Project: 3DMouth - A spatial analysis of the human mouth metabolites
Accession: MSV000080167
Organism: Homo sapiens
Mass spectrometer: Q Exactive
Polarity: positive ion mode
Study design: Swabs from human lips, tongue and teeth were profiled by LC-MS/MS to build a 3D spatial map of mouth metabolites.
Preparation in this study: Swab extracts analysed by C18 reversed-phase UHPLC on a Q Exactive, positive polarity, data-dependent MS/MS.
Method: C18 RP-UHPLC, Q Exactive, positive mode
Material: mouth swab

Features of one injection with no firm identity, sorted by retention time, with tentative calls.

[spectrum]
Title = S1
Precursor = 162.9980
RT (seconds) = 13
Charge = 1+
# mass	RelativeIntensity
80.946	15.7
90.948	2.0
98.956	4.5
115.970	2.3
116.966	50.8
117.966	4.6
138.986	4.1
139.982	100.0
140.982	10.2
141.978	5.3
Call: Reads as inorganic or metal-containing ion. Confidence 0.80.

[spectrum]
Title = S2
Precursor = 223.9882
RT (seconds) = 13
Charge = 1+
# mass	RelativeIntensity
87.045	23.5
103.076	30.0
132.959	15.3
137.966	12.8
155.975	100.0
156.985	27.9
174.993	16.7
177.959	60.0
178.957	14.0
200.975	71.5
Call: Reads as inorganic or metal-containing ion. Confidence 0.80.

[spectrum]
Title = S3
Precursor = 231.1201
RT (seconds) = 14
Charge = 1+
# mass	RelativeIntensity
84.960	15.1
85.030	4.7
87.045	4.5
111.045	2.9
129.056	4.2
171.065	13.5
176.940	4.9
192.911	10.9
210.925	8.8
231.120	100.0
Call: Best ion formula, uncertain: C9H20NaO5+. This scan alone may not settle the call.

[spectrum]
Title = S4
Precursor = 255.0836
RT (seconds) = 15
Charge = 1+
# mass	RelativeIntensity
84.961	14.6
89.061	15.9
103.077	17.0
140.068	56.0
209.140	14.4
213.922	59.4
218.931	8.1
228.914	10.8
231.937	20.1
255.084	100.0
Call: No formula scored well. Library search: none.

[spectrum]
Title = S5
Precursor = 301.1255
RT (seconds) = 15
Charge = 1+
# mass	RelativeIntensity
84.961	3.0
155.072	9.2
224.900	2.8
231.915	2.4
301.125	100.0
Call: Best ion formula, uncertain: C12H22NaO7+. This scan alone may not settle the call.

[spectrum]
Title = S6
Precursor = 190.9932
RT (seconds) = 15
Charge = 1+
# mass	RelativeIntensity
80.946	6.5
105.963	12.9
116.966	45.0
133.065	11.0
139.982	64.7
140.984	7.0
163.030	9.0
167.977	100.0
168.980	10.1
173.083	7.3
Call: Reads as inorganic or metal-containing ion. Confidence 0.80.

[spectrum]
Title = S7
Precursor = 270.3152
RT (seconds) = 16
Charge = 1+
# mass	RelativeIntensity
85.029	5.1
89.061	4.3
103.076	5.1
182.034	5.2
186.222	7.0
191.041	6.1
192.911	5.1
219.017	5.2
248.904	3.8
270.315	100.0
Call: Best ion formula, uncertain: C18H40N+.

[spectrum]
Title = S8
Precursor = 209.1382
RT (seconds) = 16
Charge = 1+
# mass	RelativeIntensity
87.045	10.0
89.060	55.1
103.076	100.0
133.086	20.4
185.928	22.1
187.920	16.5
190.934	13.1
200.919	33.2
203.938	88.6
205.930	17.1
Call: [M+H]+ of C9H20O5, probably COCCOCCOCCOCCO.

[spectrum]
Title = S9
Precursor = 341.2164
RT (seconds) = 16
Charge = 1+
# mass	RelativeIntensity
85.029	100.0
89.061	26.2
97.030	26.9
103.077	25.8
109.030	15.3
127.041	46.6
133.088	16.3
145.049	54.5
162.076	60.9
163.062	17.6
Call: Composition C15H33O8+; not identified further. This scan alone may not settle the call.

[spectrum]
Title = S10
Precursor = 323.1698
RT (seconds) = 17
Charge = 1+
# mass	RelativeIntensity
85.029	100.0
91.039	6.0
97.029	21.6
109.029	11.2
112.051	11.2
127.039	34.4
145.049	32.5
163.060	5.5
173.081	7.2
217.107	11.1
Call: Likely formula C14H26O8 ([M+H]+, ion C14H27O8+). Confidence 0.74.
Assigned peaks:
  85.029 C4H5O2+
  91.039 C3H7O3+
  97.029 C5H5O2+
  109.029 C6H5O2+
  127.039 C6H7O3+
  145.049 C6H9O4+
  163.060 C6H11O5+
  217.107 C10H17O5+

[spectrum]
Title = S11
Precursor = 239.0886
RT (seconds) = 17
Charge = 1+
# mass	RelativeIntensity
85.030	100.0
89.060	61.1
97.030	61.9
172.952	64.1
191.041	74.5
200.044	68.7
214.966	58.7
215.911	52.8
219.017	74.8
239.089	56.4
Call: Best ion formula, uncertain: C10H16NaO5+. Another ion of the same compound would help confirm this. Much of the strong signal is not assigned to this ion.

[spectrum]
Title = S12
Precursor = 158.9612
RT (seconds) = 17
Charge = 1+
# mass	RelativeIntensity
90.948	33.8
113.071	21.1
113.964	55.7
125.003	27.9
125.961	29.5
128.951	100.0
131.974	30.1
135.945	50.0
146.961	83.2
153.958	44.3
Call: Reads as inorganic or metal-containing ion. Confidence 0.80.

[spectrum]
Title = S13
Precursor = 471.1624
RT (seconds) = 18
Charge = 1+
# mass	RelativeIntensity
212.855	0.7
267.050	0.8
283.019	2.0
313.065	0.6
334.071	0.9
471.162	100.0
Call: Composition C20H32KO10+; not identified further. Another ion of the same compound would help confirm this.

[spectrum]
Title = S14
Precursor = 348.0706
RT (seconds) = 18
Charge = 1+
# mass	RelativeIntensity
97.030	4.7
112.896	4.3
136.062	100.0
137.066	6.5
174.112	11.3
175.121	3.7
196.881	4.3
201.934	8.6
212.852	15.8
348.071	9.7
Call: Tentatively adenosine 5'-monophosphate, Nc1ncnc2c1ncn2C1OC(COP(=O)(O)O)C(O)C1O or a related isomer (C10H14N5O7P, [M+H]+). Class: Purine nucleotides. This scan alone may not settle the call. Confidence 0.57.
Possible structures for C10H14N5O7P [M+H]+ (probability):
  14% adenosine 5'-monophosphate, Nc1ncnc2c1ncn2C1OC(COP(=O)(O)O)C(O)C1O
  3% Alpha-adenosine monophosphate, Nc1ncnc2ncn(C3OC(COP(=O)(O)O)C(O)C3O)c12
  3% 3'-AMP, Nc1ncnc2c1ncn2C1OC(CO)C(OP(=O)(O)O)C1O
  80% something else

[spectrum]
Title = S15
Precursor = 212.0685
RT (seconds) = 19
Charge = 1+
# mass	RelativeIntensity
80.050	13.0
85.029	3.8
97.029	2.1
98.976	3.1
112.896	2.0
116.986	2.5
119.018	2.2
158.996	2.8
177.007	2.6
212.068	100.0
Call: Best ion formula, uncertain: C8H15KNO3+. Another ion of the same compound would help confirm this.

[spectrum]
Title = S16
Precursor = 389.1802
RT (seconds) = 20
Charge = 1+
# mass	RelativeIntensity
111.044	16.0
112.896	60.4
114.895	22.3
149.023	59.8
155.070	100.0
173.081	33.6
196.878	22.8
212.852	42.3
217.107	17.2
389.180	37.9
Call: Tentatively 1,4,7,14,17-pentaoxacyclotricosane-8,13,18,23-tetrone, O=C1CCCCC(=O)OCCOC(=O)CCCCC(=O)OCCOCCO1 or a related isomer (C18H28O9, [M+H]+). Confidence 0.51.
Assigned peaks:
  111.044 C6H7O2+
  149.023 C8H5O3+
  217.107 C10H17O5+
  389.180 C18H29O9+ precursor
Possible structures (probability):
  27% 1,4,7,14,17-pentaoxacyclotricosane-8,13,18,23-tetrone, O=C1CCCCC(=O)OCCOC(=O)CCCCC(=O)OCCOCCO1 as [M+H]+
  5% O=C(O)CCCCC(=O)OCCOCCOCCOC(=O)CCCCC(=O)O as [M+H-H2O]+
  68% something else

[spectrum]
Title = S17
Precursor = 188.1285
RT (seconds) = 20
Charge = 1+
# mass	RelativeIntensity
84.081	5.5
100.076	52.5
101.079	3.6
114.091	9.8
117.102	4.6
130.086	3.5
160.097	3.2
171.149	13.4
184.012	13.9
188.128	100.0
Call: Best ion formula, uncertain: C9H18NO3+. Confidence 0.76.
Assigned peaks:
  84.081 C5H10N+
  100.076 C5H10NO+ loss of C4H8O2
  114.091 C6H12NO+ loss of C3H6O2
  130.086 C6H12NO2+ loss of C3H6O
  160.097 C7H14NO3+ loss of C2H4
  188.128 C9H18NO3+ precursor

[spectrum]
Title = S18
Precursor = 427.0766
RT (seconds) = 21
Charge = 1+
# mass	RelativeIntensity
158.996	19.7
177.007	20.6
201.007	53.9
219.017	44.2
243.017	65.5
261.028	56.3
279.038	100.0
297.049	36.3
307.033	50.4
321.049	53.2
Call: Reads as metal adduct ion. Confidence 0.58.

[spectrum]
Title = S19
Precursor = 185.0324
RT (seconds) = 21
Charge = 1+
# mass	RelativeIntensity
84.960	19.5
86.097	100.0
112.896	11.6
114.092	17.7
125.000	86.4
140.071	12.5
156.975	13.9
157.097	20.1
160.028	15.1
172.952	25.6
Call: No formula scored well. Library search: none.

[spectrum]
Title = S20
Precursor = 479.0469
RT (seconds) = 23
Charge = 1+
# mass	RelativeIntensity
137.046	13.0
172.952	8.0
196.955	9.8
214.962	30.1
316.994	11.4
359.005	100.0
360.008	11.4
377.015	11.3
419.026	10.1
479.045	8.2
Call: Reads as inorganic or metal-containing ion. This scan alone may not settle the call. Confidence 0.70.

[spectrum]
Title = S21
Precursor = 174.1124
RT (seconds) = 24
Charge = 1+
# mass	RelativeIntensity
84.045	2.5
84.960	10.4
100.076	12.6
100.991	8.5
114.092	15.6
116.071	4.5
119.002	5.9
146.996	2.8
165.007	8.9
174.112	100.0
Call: Likely formula C8H15NO3 ([M+H]+, ion C8H16NO3+).

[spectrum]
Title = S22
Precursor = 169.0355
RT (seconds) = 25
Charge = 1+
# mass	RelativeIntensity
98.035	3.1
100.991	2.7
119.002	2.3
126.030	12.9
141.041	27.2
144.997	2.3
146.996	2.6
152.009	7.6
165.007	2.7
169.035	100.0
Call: [M+H]+ of C5H4N4O3, probably Uric acid, O=c1[nH]c(=O)c2[nH]c(O)nc2[nH]1. Class: Imidazopyrimidines. Confidence 0.87.
Assigned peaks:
  98.035 C3H4N3O+ loss of C2HNO2
  126.030 C4H4N3O2+ loss of HNCO
  141.041 C4H5N4O2+ loss of CO
  169.035 C5H5N4O3+ precursor
Possible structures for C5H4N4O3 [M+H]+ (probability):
  87% Uric acid, O=c1[nH]c(=O)c2[nH]c(O)nc2[nH]1
  4% 2,4-dihydro-1H-pyrazolo[4,3-d]pyrimidine-3,5,7-trione, O=c1[nH]c(=O)c2[nH][nH]c(=O)c2[nH]1
  9% something else

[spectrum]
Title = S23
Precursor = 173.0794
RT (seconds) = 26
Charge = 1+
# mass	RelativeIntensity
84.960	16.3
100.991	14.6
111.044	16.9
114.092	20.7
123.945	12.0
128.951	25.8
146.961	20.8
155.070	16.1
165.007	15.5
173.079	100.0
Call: No formula scored well. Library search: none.

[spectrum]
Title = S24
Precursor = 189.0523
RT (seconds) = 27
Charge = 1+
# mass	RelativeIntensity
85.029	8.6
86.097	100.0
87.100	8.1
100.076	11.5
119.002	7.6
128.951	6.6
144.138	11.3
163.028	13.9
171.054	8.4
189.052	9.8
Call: By mass alone: 85.029 C4H5O2+. No formula scored well. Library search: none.

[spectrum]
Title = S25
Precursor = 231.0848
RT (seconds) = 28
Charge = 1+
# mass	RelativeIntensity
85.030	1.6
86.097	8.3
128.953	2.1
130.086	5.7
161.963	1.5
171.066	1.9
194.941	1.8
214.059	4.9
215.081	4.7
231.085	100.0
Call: Best ion formula, uncertain: C9H12N4NaO2+. Another ion of the same compound would help confirm this.

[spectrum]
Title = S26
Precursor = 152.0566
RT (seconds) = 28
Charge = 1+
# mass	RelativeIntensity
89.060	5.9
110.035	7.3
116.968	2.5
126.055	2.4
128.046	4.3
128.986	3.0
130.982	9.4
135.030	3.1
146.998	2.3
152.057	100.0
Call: Composition C5H6N5O+; not identified further.

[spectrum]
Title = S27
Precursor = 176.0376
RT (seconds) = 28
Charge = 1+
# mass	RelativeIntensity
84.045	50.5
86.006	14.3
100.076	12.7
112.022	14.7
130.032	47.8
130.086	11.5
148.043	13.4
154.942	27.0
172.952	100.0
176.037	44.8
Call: Composition C6H10NO3S+; not identified further. Class: Carboxylic acids and derivatives. This scan alone may not settle the call. Confidence 0.97.
Assigned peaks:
  84.045 C4H6NO+ loss of C2H4O2S
  86.006 C3H4NS+ loss of C3H6O3
  100.076 C5H10NO+ loss of CO2S
  112.022 C5H6NS+ loss of CH2O2 + H2O
  130.032 C5H8NOS+ loss of CH2O2
  148.043 C5H10NO2S+ loss of CO
  176.037 C6H10NO3S+ precursor
Possible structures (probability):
  12% 2-acetyl-1,3-thiazolidine-4-carboxylic acid, CC(=O)C1NC(C(=O)O)CS1 as [M+H]+
  3% Lactoylcysteine, CC(O)C(=O)NC(CS)C(=O)O as [M+H-H2O]+
  85% something else

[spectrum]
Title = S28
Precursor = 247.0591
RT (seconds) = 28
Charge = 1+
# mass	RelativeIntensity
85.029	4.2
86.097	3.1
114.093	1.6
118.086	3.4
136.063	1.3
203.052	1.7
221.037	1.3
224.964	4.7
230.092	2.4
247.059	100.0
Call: Best ion formula, uncertain: C9H12KN4O2+. Another ion of the same compound would help confirm this.

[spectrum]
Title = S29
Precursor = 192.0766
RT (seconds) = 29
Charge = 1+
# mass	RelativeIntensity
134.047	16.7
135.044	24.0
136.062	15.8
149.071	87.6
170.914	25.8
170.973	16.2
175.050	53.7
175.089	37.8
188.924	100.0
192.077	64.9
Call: Likely formula C9H9N3O2 ([M+H]+, ion C9H10N3O2+).

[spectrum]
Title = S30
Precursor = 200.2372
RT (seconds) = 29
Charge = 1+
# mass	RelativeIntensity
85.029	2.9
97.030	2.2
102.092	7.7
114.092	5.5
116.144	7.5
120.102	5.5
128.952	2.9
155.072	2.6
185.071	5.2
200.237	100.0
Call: Best ion formula, uncertain: C13H30N+.
